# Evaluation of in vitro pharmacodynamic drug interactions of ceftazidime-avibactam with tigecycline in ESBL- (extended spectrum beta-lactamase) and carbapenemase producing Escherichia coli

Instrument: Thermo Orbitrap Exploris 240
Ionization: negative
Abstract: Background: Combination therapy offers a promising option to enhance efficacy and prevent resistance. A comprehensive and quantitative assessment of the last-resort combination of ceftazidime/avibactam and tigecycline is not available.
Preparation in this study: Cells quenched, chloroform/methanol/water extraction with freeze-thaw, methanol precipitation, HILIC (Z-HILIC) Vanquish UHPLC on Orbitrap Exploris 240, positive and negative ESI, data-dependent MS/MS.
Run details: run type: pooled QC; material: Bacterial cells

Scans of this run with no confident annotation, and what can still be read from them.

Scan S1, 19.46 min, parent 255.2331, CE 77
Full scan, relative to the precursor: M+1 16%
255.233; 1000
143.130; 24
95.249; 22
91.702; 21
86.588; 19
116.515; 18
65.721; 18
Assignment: Composition C16H31O2-; not identified further. A better scan would help confirm this.

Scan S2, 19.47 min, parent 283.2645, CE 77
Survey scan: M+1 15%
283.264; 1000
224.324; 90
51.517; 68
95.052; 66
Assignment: Composition C18H35O2-; not identified further. A better scan would help confirm this.

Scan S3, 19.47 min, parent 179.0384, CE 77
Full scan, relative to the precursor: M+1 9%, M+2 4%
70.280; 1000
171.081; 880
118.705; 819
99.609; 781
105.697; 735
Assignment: Tentative composition C6H11O4S-. A better scan would help confirm this. Some main peaks are unassigned, so the spectrum may be mixed.

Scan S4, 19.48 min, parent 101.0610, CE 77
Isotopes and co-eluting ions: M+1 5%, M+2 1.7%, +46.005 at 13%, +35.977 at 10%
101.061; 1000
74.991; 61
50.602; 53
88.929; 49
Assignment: Tentative composition C5H9O2-. A better scan would help confirm this.

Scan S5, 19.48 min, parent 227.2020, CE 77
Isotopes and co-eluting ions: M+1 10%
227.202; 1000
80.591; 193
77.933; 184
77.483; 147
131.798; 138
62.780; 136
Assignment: Tentative composition C14H27O2-. A better scan would help confirm this.

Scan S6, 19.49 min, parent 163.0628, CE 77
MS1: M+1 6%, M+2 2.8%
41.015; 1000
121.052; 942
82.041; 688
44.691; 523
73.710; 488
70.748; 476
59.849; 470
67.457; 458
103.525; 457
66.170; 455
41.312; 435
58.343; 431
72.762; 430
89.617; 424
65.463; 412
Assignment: C7H7N4O-; most likely C7H8N4O as [M-H]-. No structure assigned. Some main peaks are unassigned, so the spectrum may be mixed.

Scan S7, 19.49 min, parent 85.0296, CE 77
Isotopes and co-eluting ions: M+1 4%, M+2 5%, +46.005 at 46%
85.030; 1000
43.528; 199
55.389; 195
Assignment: Tentative composition C4H5O2-. A better scan would help confirm this.

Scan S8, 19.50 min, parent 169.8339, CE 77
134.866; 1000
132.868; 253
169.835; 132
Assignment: Reads as inorganic or metal-containing ion. A better scan would help confirm this. Estimated probability 0.78.

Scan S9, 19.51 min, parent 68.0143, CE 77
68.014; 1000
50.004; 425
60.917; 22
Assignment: C3H2NO-; most likely C3H3NO as [M-H]-. No structure assigned. A better scan would help confirm this. Estimated probability 0.84.
Peak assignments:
50.004 C3N- (H2O lost)
68.014 precursor

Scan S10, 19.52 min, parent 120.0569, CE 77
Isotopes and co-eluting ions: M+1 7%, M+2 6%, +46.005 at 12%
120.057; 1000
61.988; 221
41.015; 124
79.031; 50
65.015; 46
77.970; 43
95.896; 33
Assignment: Composition C6H6N3-; not identified further.

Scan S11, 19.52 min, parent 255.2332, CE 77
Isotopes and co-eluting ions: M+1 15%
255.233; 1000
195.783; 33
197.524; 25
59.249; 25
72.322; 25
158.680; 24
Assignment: Tentative composition C16H31O2-. A better scan would help confirm this.

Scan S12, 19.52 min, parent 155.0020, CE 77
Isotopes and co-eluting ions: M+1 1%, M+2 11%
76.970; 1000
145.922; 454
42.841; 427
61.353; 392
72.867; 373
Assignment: Tentative composition C3H7O5S-. A better scan would help confirm this.

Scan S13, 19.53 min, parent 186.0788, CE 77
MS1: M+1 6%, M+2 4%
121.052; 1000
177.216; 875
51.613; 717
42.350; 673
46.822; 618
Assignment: Composition C9H8N5-; not identified further. A better scan would help confirm this. Some main peaks are unassigned, so the spectrum may be mixed.

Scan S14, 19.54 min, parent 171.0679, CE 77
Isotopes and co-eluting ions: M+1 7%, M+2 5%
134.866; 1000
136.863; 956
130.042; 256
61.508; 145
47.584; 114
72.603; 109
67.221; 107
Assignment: Composition C9H7N4-; not identified further. A better scan would help confirm this. Some main peaks are unassigned, so the spectrum may be mixed.

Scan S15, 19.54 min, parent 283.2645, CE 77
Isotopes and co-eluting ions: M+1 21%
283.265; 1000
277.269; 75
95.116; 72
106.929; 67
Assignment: Composition C18H35O2-; not identified further.

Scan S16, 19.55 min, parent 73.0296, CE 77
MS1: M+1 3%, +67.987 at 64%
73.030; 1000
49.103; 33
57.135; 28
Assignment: Composition C3H5O2-; not identified further. A better scan would help confirm this.
